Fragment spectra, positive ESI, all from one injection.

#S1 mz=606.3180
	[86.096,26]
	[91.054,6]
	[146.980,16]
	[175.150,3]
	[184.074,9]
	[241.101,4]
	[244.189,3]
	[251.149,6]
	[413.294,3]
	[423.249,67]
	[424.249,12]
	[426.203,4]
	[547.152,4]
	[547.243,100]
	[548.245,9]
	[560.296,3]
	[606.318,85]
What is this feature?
Likely the lipid PC 22:5 (C30H50NO8P, [M+Na]+). Confidence 0.74.
Peaks:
- 86.096 C5H12N+
- 91.054 C7H7+
- 241.101 C19H13+
- 547.243 C27H41NaO8P+ (loss of C3H9N)
- 606.318 C30H50NNaO8P+ (precursor)

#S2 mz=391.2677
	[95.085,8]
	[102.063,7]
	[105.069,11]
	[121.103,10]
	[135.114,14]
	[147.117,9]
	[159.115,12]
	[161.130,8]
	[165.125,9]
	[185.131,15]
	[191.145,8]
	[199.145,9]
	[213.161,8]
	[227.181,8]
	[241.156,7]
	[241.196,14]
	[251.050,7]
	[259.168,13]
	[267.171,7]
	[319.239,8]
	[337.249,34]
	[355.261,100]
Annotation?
Fragments with one fitting formula: 147.117 C11H15+, 105.069 C8H9+, 95.085 C7H11+.

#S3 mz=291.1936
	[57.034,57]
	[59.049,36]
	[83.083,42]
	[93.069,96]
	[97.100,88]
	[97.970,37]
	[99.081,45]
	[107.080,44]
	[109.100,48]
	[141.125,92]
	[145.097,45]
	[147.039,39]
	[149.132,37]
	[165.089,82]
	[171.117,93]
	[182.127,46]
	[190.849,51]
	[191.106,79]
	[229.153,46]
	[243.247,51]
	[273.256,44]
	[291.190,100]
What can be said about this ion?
Fragments with one fitting formula: 171.117 C13H15+, 149.132 C11H17+, 99.081 C6H11O+, 97.100 C7H13+, 93.069 C7H9+, 59.049 C3H7O+, 57.034 C3H5O+.

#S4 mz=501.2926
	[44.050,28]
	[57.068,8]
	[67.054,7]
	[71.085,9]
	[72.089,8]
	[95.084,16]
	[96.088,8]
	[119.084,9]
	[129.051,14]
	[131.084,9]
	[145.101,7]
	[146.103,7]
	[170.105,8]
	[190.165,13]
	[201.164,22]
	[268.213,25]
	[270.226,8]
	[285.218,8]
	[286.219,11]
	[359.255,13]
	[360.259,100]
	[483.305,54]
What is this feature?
Fragments with one fitting formula: 145.101 C11H13+, 71.085 C5H11+, 67.054 C5H7+, 44.050 C2H6N+.

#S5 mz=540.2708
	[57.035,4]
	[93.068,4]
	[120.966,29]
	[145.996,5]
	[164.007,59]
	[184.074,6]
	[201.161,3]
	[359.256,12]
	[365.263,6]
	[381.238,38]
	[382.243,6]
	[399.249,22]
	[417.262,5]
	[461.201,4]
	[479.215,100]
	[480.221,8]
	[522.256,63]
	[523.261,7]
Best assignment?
Candidate ion formulas, none certain: C26H44ClNNaO7+ 0.11. Neutral losses: C2H8NO4P to 399.249.

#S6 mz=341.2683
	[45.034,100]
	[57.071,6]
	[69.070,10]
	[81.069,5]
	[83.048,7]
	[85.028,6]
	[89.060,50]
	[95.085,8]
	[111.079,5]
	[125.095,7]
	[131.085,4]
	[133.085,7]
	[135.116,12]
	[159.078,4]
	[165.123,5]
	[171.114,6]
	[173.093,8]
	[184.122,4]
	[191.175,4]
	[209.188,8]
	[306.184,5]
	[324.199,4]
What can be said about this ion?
Ion formula probably C20H37O4+. Confidence 0.81.
Peaks:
- 45.034 C2H5O+
- 57.071 C4H9+
- 69.070 C5H9+
- 81.069 C6H9+
- 83.048 C5H7O+
- 85.028 C4H5O2+
- 95.085 C7H11+
- 125.095 C8H13O+
- 135.116 C10H15+
- 209.188 C14H25O+

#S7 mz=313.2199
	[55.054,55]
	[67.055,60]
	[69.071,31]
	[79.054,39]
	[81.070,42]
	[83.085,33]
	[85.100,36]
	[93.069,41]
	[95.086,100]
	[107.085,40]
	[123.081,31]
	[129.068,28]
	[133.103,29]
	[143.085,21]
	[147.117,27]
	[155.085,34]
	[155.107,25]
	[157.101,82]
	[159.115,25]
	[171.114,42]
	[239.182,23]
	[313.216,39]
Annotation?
Fragments with one fitting formula: 123.081 C8H11O+, 107.085 C8H11+, 95.086 C7H11+, 85.100 C6H13+, 83.085 C6H11+, 81.070 C6H9+, 79.054 C6H7+, 69.071 C5H9+, 67.055 C5H7+, 55.054 C4H7+.

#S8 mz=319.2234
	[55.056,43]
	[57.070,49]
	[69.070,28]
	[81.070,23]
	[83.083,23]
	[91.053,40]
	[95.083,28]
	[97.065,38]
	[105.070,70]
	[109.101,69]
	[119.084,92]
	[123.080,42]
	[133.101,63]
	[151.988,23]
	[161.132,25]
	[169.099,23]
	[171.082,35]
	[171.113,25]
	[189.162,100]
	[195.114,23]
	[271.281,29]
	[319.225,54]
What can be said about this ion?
Candidate ion formulas, none certain: C15H31N2O5+ 0.21; C18H32NaO3+ 0.16. Fragments with one fitting formula: 109.101 C8H13+, 105.070 C8H9+, 81.070 C6H9+, 69.070 C5H9+, 57.070 C4H9+.

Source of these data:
Source: Homo sapiens
Instrument: 6545 Q-TOF LC/MS
Data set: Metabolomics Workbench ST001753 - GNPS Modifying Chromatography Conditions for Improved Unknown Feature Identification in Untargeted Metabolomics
